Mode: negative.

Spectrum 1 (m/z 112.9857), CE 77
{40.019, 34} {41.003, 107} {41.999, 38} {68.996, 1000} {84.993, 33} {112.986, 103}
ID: Likely Trifluoroacetic acid, O=C(O)C(F)(F)F (C2HF3O2, [M-H]-). Likely class: Carboxylic acids and derivatives. A better scan would help confirm this. tR 210 s.
Structure candidates for C2HF3O2 [M-H]-, most likely first: Trifluoroacetic acid, O=C(O)C(F)(F)F, p=0.77; other, p=0.23
Annotated peaks: 112.986: C2F3O2- (precursor); 68.996: CF3- (loss of CO2)

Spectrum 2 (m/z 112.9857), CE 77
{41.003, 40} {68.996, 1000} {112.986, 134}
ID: Likely Trifluoroacetic acid, O=C(O)C(F)(F)F (C2HF3O2, [M-H]-). Likely class: Carboxylic acids and derivatives. tR 215 s.
Structure candidates for C2HF3O2 [M-H]-, most likely first: Trifluoroacetic acid, O=C(O)C(F)(F)F, p=0.82; other, p=0.18
Annotated peaks: 112.986: C2F3O2- (precursor); 68.996: CF3- (loss of CO2)

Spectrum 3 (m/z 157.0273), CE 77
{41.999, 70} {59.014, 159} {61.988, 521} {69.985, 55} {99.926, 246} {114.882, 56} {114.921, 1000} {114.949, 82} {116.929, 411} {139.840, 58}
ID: Reads as inorganic or metal-containing ion. tR 209 s.

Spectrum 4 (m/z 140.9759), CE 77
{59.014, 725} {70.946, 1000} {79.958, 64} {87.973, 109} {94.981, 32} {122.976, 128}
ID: Reads as inorganic or metal-containing ion. tR 209 s.

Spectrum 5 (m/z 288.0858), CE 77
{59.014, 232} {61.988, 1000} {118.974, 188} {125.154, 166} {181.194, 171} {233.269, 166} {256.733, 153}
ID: Fragments with one fitting formula: 59.014 C2H3O2-. Formula candidates: C9H19ClNO7-, score 0.43. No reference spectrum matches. tR 211 s.

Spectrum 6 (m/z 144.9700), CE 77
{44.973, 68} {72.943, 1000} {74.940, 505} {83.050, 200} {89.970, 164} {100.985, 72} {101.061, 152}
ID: Reads as inorganic or metal-containing ion. tR 213 s.

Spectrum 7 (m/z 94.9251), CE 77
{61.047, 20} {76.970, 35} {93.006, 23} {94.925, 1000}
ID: Reads as inorganic or metal-containing ion. A better scan would help confirm this. tR 213 s.

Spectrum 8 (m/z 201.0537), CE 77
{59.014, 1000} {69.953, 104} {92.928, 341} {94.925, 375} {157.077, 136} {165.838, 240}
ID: Ion formula C6H14ClO5-; adduct and structure open. Another ion of the same compound would help confirm this. Much of the strong signal is not assigned to this ion. tR 211 s.

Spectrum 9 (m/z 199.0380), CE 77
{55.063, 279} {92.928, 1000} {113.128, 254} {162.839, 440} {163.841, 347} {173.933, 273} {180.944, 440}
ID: Reads as inorganic or metal-containing ion. tR 209 s.

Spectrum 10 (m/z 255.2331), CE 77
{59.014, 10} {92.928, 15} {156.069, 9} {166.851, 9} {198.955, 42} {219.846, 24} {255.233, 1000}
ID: Ion formula probably C16H31O2-. A better scan would help confirm this. tR 213 s.

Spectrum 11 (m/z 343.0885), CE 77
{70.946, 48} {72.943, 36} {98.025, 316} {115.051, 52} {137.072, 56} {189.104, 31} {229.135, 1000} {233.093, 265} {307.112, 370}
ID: Tentatively benzylpenilloic acid, CC1(C)SC(CNC(=O)Cc2ccccc2)NC1C(=O)O (C15H20N2O3S, [M+Cl]-). Another ion of the same compound would help confirm this. tR 212 s.
Annotated peaks: 307.112: C15H19N2O3S- (loss of HCl); 233.093: C12H13N2O3- (loss of C3H7ClS); 229.135: C14H17N2O- (loss of CH3ClO2S); 137.072: C7H9N2O-; 115.051: C4H7N2O2-; 98.025: C4H4NO2-

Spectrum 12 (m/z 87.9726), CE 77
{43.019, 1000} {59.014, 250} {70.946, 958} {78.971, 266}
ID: Reads as inorganic or metal-containing ion. A better scan would help confirm this. tR 212 s.

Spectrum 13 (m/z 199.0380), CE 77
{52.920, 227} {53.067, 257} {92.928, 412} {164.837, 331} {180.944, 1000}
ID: Reads as inorganic or metal-containing ion. tR 214 s.

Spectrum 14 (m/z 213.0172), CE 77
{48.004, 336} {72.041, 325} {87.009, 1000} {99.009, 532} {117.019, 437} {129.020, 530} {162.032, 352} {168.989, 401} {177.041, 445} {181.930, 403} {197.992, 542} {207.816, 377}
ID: Ion formula C6H10ClO6-; adduct and structure open. A better scan would help confirm this. tR 211 s.
Structure candidates, most likely first: 2-hydroxy-2-[(1R,2R)-1,2,3-trihydroxypropyl]propanedial, O=CC(O)(C=O)C(O)C(O)CO as [M+Cl]-, p=0.12; Glucosone, O=CC(=O)C(O)C(O)C(O)CO as [M+Cl]-, p=0.05; 2,3,4-trihydroxy-5-(hydroxymethyl)oxolane-2-carbaldehyde, O=CC1(O)OC(CO)C(O)C1O as [M+Cl]-, p=0.04; 4-chloro-2,3,4,5,6-pentahydroxyhexanal, O=CC(O)C(O)C(O)(Cl)C(O)CO as [M-H]-, p=0.04; other, p=0.75
Annotated peaks: 177.041: C6H9O6- (loss of HCl); 129.020: C5H5O4- (loss of CH5ClO2); 117.019: C4H5O4- (loss of C2H5ClO2); 99.009: C4H3O3- (loss of C2H7ClO3); 87.009: C3H3O3- (loss of C3H7ClO3)

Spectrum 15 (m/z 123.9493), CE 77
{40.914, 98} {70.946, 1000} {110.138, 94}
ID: Reads as inorganic or metal-containing ion. A better scan would help confirm this. tR 214 s.

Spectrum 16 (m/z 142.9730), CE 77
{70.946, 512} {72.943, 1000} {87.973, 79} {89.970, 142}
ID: Reads as inorganic or metal-containing ion. tR 214 s.

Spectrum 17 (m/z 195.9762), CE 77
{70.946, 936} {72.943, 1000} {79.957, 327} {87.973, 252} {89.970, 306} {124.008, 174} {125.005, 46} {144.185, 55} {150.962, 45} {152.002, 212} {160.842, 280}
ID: Reads as inorganic or metal-containing ion. tR 210 s.

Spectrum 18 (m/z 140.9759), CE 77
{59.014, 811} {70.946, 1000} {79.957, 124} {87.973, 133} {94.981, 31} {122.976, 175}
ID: Reads as inorganic or metal-containing ion. tR 214 s.

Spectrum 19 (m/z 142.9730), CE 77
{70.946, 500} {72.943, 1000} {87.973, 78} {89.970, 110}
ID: Reads as inorganic or metal-containing ion. tR 209 s.

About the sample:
Organism: Mus musculus
MS platform: Thermo orbitrap exploris 240
Preparation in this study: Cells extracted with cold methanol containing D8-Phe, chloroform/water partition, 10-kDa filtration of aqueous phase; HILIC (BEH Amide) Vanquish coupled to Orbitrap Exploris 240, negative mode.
Sample metadata: time: 24 h; treatment: 13C-labelled BCAA (Leu, Ile, Val) tracer; genotype: MBC knockout; material: differentiated brown adipocytes; Cell
Data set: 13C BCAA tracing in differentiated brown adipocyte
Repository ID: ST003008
